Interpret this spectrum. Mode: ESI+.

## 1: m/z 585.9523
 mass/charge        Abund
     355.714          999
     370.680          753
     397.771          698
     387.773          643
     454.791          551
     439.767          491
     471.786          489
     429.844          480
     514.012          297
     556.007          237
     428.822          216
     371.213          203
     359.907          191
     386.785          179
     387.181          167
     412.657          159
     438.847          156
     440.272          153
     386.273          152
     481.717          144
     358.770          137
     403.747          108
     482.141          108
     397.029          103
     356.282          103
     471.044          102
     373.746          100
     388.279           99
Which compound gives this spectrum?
Likely inorganic or metal-containing ion. Observed at 2595 s.

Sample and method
Source: Homo sapiens
MS platform: Orbitrap Eclipse
Preparation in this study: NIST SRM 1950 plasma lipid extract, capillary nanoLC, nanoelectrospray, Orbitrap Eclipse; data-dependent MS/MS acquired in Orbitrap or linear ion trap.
This injection: material: plasma (NIST SRM 1950 reference material); method: MS/MS in quadrupole linear ion trap
Data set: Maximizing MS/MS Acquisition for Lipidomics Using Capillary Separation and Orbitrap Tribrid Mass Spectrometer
